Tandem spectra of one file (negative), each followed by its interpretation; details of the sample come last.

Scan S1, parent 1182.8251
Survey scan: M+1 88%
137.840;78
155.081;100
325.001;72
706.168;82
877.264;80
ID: Tentative composition C62H108N11O11-. Another ion of the same compound would help confirm this. It comes off at 17.5 min.

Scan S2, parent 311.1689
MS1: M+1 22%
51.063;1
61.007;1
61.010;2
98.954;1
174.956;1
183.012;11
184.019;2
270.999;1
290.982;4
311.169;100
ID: Ion formula C17H27O3S-; adduct and structure open. It comes off at 17.5 min.

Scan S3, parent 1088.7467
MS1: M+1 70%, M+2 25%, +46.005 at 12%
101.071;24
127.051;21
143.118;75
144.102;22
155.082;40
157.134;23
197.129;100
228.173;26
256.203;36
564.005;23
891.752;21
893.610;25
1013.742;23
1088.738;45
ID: Tentative composition C55H98N11O11-. This scan alone may not settle the call. Estimated probability 0.69. It comes off at 17.4 min.
Peaks: 155.082: C5H9N5O-•; 197.129: C8H15N5O-•; 228.173: C11H22N3O2-; 893.610: C45H81N8O10- loss of C10H17N3O; 1088.738: precursor
Ranked candidates for C55H99N11O11 [M-H]-: CCC1NC(=O)CN(C)C(=O)C(C(C)C)N(C)C(=O)C(CC(C)C)N(C)C(=O)C(CC(C)C)N(C)C(=O)C(C)NC(=O)C(C)NC(=O)C(CC(C)C)N(C)C(=O)C(C(C)C)NC(=O)C(CC(C)C)N(C)C(=O)CN(C)C1=O: 18%; other: 82%

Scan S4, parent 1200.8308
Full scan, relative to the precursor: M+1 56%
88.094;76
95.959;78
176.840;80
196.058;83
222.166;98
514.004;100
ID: Tentative composition C62H110N11O12-. This scan alone may not settle the call. It comes off at 17.5 min.

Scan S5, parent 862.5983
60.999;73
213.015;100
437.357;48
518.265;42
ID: Tentative composition C49H85NO9P-. The spectrum may be mixed. It comes off at 17.7 min.

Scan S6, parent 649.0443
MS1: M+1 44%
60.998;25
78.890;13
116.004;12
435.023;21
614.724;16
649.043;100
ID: Reads as inorganic or metal-containing ion. This scan alone may not settle the call. Estimated probability 0.78. It comes off at 18.4 min.

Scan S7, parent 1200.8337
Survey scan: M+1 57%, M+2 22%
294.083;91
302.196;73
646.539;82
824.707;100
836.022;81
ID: [M-H]- of C62H111N11O12; a weak lead is CC=CCC(C)C(O)C1C(=O)NC(CC)C(=O)N(C)CC(=O)N(C)C(C(C)CC)C(=O)NC(C(C)C)C(=O)N(C)C(CC(C)C)C(=O)NC(C)C(=O)NC(C)C(=O)N(C)C(CC(C)C)C(=O)N(C)C(CC(C)C)C(=O)N(C)C(C(C)C)C(=O)N1C or something close to it. Estimated probability 0.51. It comes off at 18.1 min.
Peaks: 294.083: C10H16NO9-; 302.196: C11H24N7O3-

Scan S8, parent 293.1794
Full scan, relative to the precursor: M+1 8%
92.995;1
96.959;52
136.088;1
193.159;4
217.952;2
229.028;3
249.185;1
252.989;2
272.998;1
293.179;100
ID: Ion C14H29O4S-, likely [M-H]- of C14H30O4S; structure open. It comes off at 17.6 min.

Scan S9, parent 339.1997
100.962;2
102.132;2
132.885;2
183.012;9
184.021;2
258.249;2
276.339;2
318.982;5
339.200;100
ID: Tentative composition C19H31O3S-. This scan alone may not settle the call. It comes off at 17.6 min.

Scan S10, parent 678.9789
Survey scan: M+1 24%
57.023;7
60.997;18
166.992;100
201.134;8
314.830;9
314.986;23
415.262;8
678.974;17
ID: Formula candidates: C17H16N2O25P- 0.08. It comes off at 17.9 min.

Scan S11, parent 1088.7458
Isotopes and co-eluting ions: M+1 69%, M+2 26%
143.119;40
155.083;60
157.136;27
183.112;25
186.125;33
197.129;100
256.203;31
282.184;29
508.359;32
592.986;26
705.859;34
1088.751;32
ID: Tentative composition C55H98N11O11-. This scan alone may not settle the call. Estimated probability 0.70. It comes off at 18.5 min.
Peaks: 143.119: C7H15N2O-; 155.083: C7H11N2O2-; 157.136: C8H17N2O-; 186.125: C8H16N3O2-; 197.129: C10H17N2O2-; 256.203: C13H26N3O2-; 1088.751: precursor
Ranked candidates for C55H99N11O11 [M-H]-: CCC1NC(=O)CN(C)C(=O)C(C(C)C)N(C)C(=O)C(CC(C)C)N(C)C(=O)C(CC(C)C)N(C)C(=O)C(C)NC(=O)C(C)NC(=O)C(CC(C)C)N(C)C(=O)C(C(C)C)NC(=O)C(CC(C)C)N(C)C(=O)CN(C)C1=O: 10%; other: 90%

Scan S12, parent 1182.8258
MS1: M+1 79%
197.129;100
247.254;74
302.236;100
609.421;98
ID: Tentative composition C62H108N11O11-. Another ion of the same compound would help confirm this. Estimated probability 0.76. It comes off at 17.1 min.
Peaks: 197.129: C8H15N5O-•; 302.236: C17H28N5-

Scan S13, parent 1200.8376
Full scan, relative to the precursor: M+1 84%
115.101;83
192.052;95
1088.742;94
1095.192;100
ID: Tentative composition C62H110N11O12-. Estimated probability 0.81. It comes off at 17.0 min.
Peaks: 192.052: C6H10NO6-

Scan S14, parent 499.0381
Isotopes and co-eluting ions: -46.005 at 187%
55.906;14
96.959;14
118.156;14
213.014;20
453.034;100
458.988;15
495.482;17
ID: Mass differences fit CH2O2 to 453.034. Formula candidates: C24H20BrO7- 0.09. It comes off at 17.3 min.

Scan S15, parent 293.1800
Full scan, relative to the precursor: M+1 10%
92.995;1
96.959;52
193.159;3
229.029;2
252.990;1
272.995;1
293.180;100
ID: Ion C14H29O4S-, likely [M-H]- of C14H30O4S; structure open. It comes off at 17.4 min.

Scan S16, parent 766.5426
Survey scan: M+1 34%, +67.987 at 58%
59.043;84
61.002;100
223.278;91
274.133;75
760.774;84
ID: Tentative composition C43H77NO8P-. This scan alone may not settle the call. Much of the strong signal is not assigned to this ion. It comes off at 16.9 min.

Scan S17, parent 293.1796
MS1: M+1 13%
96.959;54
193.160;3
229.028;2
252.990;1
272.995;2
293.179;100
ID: Ion C14H29O4S-, likely [M-H]- of C14H30O4S; structure open. It comes off at 17.0 min.

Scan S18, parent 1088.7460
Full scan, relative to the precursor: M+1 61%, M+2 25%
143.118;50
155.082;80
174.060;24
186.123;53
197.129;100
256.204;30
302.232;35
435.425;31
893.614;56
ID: Tentative composition C55H98N11O11-. This scan alone may not settle the call. Estimated probability 0.69. It comes off at 17.0 min.
Peaks: 155.082: C5H9N5O-•; 197.129: C8H15N5O-•; 256.204: C13H26N3O2-; 302.232: C12H28N7O2-; 435.425: C19H51N10O-
Ranked candidates for C55H99N11O11 [M-H]-: CCC1NC(=O)CN(C)C(=O)C(C(C)C)N(C)C(=O)C(CC(C)C)N(C)C(=O)C(CC(C)C)N(C)C(=O)C(C)NC(=O)C(C)NC(=O)C(CC(C)C)N(C)C(=O)C(C(C)C)NC(=O)C(CC(C)C)N(C)C(=O)CN(C)C1=O: 18%; other: 82%

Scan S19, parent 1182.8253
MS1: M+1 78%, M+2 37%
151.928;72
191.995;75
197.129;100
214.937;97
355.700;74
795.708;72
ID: Tentative composition C62H108N11O11-. Another ion of the same compound would help confirm this. Estimated probability 0.75. It comes off at 18.1 min.
Peaks: 197.129: C8H15N5O-•

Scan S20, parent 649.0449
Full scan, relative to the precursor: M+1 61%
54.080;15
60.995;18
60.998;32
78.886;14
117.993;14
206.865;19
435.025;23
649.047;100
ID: Reads as inorganic or metal-containing ion. This scan alone may not settle the call. Estimated probability 0.78. It comes off at 18.2 min.

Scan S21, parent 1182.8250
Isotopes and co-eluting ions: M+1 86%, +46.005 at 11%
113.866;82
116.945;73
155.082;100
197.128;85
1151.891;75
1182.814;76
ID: Tentative composition C62H108N11O11-. Another ion of the same compound would help confirm this. It comes off at 16.9 min.

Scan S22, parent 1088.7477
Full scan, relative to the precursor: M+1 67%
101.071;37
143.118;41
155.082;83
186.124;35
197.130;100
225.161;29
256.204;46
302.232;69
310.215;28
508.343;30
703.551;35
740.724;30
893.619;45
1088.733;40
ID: Tentative composition C55H98N11O11-. This scan alone may not settle the call. Estimated probability 0.69. It comes off at 17.7 min.
Peaks: 155.082: C5H9N5O-•; 197.130: C10H17N2O2-; 225.161: C12H21N2O2-; 256.204: C13H26N3O2-; 302.232: C12H28N7O2-; 310.215: C16H28N3O3-
Ranked candidates for C55H99N11O11 [M-H]-: CCC1NC(=O)CN(C)C(=O)C(C(C)C)N(C)C(=O)C(CC(C)C)N(C)C(=O)C(CC(C)C)N(C)C(=O)C(C)NC(=O)C(C)NC(=O)C(CC(C)C)N(C)C(=O)C(C(C)C)NC(=O)C(CC(C)C)N(C)C(=O)CN(C)C1=O: 18%; other: 82%

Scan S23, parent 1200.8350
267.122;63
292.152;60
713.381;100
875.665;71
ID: [M-H]- of C62H111N11O12; a weak lead is CC=CCC(C)C(O)C1C(=O)NC(CC)C(=O)N(C)CC(=O)N(C)C(C(C)CC)C(=O)NC(C(C)C)C(=O)N(C)C(CC(C)C)C(=O)NC(C)C(=O)NC(C)C(=O)N(C)C(CC(C)C)C(=O)N(C)C(CC(C)C)C(=O)N(C)C(C(C)C)C(=O)N1C or something close to it. Class: Peptidomimetics. Estimated probability 0.52. It comes off at 17.2 min.
Peaks: 267.122: C10H15N6O3-; 292.152: C11H22N3O6-; 713.381: C37H53N4O10-

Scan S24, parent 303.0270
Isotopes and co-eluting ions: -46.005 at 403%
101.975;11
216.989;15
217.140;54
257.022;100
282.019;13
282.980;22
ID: Reads as inorganic or metal-containing ion. This scan alone may not settle the call. Estimated probability 0.78. It comes off at 18.4 min.

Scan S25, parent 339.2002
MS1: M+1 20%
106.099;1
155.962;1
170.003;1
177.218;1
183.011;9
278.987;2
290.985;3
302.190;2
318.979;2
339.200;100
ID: Ion C19H31O3S-, likely [M-H]- of C19H32O3S; structure open. It comes off at 17.1 min.

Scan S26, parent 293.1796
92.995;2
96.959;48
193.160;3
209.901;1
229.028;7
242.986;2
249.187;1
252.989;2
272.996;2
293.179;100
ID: Ion C14H29O4S-, likely [M-H]- of C14H30O4S; structure open. It comes off at 17.8 min.

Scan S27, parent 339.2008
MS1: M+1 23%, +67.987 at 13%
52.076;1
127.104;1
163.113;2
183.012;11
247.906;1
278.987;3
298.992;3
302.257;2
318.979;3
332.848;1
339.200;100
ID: Ion C19H31O3S-, likely [M-H]- of C19H32O3S; structure open. It comes off at 17.4 min.

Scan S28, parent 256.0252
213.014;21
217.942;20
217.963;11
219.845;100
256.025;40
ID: Reads as inorganic or metal-containing ion. Estimated probability 0.80. It comes off at 18.2 min.

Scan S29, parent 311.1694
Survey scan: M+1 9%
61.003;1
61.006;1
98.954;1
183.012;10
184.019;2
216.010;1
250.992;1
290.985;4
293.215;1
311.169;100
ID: Ion formula C17H27O3S-; adduct and structure open. It comes off at 17.2 min.

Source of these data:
Source: Mus musculus
MS platform: Thermo Q Exactive HF-X Orbitrap
Sample: material: liver; strain: C57BL/6J; genotype: p53 K316P mutant; extract: water/methanol/MTBE liquid-liquid partition; method: reversed phase C18 lipidomics, positive/negative switching; experimental factor(s): p53 K316P m/m
Title: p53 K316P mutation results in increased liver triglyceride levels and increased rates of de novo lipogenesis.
